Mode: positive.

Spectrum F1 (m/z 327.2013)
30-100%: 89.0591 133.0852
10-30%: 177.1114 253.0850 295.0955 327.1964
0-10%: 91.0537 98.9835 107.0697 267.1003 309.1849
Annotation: Likely heptaethylene glycol, OCCOCCOCCOCCOCCOCCOCCO or a close isomer (C14H30O8, [M+H]+). Estimated probability 0.83. Eluted at 15.9 min.
Peak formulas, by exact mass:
- 89.0591 C4H9O2+
- 91.0537 C7H7+
- 107.0697 C4H11O3+
- 133.0852 C6H13O3+
- 177.1114 C8H17O4+
- 327.1964 C14H31O8+ precursor
Possible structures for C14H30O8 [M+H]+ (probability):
- 48% heptaethylene glycol, OCCOCCOCCOCCOCCOCCOCCO
- 52% not listed

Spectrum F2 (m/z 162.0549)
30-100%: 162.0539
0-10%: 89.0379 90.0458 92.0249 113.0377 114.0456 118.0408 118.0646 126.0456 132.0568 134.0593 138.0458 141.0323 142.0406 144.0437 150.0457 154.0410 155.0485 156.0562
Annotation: The ion is C9H8NO2+. Eluted at 16.0 min.

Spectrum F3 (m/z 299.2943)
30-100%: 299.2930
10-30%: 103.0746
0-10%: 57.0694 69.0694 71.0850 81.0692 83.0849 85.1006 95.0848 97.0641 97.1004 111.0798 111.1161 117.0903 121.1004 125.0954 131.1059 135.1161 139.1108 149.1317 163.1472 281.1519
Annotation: Tentatively Methyl stearate, CCCCCCCCCCCCCCCCCC(=O)OC or a related isomer (C19H38O2, [M+H]+). Likely class: Fatty Acyls. Estimated probability 0.51. Eluted at 15.9 min.
Peak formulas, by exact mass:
- 57.0694 C4H9+
- 69.0694 C5H9+
- 71.0850 C5H11+
- 81.0692 C6H9+
- 83.0849 C6H11+
- 85.1006 C6H13+
- 95.0848 C7H11+
- 97.0641 C6H9O+
- 97.1004 C7H13+
- 103.0746 C5H11O2+
- 111.0798 C7H11O+
- 111.1161 C8H15+
- 117.0903 C6H13O2+
- 121.1004 C9H13+
- 125.0954 C8H13O+
- 131.1059 C7H15O2+
- 135.1161 C10H15+
- 139.1108 C9H15O+
- 149.1317 C11H17+
- 163.1472 C12H19+
- 299.2930 C19H39O2+ precursor
Possible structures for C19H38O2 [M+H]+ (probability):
- 43% Methyl stearate, CCCCCCCCCCCCCCCCCC(=O)OC
- 57% not listed

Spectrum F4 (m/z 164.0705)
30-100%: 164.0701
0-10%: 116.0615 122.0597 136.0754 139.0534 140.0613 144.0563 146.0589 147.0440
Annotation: Ion formula probably C9H10NO2+. Eluted at 15.8 min.

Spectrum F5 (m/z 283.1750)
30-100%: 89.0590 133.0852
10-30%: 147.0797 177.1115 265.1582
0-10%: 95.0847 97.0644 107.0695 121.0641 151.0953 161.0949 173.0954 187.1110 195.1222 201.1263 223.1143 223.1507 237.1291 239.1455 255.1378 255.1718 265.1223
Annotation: Candidate ion formulas, none certain: C12H27O7+ (score 0.76, explains 54%). If right, neutral C12H26O7, [M+H]+. If C12H27O7+: fragment formulas: 195.1222 C8H19O5+, 177.1115 C8H17O4+, 151.0953 C6H15O4+, 147.0797 C10H11O+, 133.0852 C6H13O3+, 121.0641 C8H9O+, 107.0695 C4H11O3+, 97.0644 C6H9O+, 95.0847 C7H11+, 89.0590 C4H9O2+. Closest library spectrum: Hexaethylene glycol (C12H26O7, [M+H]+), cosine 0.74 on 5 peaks; too weak to name it. Eluted at 15.8 min.

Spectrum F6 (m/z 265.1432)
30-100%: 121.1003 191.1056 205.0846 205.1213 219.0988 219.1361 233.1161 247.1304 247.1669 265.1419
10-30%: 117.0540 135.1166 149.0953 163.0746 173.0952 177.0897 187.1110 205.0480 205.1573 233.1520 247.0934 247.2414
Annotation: The ion is C15H21O4+. Estimated probability 0.99. Eluted at 15.8 min.
Peak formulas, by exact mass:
- 117.0540 C5H9O3+
- 121.1003 C9H13+
- 135.1166 C10H15+
- 149.0953 C10H13O+
- 163.0746 C10H11O2+
- 173.0952 C12H13O+
- 177.0897 C11H13O2+
- 187.1110 C13H15O+
- 191.1056 C12H15O2+
- 205.0846 C12H13O3+
- 205.1213 C13H17O2+
- 219.1361 C14H19O2+
- 233.1161 C14H17O3+
- 265.1419 C15H21O4+ precursor

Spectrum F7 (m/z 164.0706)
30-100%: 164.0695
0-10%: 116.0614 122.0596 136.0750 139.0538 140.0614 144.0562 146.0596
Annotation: Ion formula probably C9H10NO2+. Eluted at 15.9 min.

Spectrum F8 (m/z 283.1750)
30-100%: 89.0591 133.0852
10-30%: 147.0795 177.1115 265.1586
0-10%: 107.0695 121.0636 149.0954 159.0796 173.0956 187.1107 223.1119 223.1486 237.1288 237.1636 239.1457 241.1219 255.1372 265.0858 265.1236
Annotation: Candidate ion formulas, none certain: C12H27O7+ (score 0.76, explains 50%). If right, neutral C12H26O7, [M+H]+. If C12H27O7+: main product ions: 177.1115 C8H17O4+, 149.0954 C10H13O+, 147.0795 C10H11O+, 133.0852 C6H13O3+, 121.0636 C8H9O+, 107.0695 C4H11O3+, 89.0591 C4H9O2+. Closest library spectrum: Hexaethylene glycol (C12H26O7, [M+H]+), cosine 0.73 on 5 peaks; too weak to name it. Eluted at 16.0 min.

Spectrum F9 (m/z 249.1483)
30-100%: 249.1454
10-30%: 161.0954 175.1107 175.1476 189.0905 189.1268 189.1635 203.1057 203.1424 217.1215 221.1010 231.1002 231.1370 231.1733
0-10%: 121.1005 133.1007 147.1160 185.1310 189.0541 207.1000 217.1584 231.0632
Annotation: Losses from the precursor: H2O to 231.1370, CH4O to 217.1215, C2H6O to 203.1057, C2H4O2 to 189.1268. Low-mass fragments fit 147.1160 C11H15+, 133.1007 C10H13+, 121.1005 C9H13+. Eluted at 15.9 min.

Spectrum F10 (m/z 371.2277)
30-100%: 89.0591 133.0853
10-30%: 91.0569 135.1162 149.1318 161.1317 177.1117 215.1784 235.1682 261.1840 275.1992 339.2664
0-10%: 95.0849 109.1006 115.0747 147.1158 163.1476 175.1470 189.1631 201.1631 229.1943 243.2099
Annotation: Likely Octaethylene glycol, OCCOCCOCCOCCOCCOCCOCCOCCO or a close isomer (C16H34O9, [M+H]+). Estimated probability 0.85. Eluted at 15.9 min.
Peak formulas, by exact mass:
- 89.0591 C4H9O2+
- 95.0849 C7H11+
- 109.1006 C8H13+
- 115.0747 C6H11O2+
- 133.0853 C6H13O3+
- 135.1162 C10H15+
- 147.1158 C11H15+
- 149.1318 C11H17+
- 161.1317 C12H17+
- 163.1476 C12H19+
- 175.1470 C13H19+
- 177.1117 C8H17O4+
- 189.1631 C14H21+
- 201.1631 C15H21+
- 235.1682 C15H23O2+
Possible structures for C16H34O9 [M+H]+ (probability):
- 38% Octaethylene glycol, OCCOCCOCCOCCOCCOCCOCCOCCO
- 62% not listed

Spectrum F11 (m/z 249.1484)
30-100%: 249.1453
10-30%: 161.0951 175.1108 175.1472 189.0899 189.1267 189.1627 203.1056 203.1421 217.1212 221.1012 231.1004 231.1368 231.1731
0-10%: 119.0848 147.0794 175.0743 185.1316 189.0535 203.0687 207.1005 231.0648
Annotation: Losses from the precursor: H2O to 231.1368, CH4O to 217.1212, C2H6O to 203.1056, C2H4O2 to 189.1267. Low-mass fragments fit 119.0848 C9H11+. Eluted at 15.9 min.

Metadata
Source given for the study: environmental samples
MS platform: LTQ Orbitrap Elite
Study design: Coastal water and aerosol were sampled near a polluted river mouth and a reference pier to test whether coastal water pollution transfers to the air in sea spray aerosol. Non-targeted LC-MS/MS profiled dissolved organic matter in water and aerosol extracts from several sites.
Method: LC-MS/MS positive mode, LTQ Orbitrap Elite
Latitude and longitude as deposited: 32.55 N, 117.08 W
Material: seawater or river water
Extract: PPL solid-phase extraction
Setting: river water (Tijuana River)
Site: Tijuana River
Project: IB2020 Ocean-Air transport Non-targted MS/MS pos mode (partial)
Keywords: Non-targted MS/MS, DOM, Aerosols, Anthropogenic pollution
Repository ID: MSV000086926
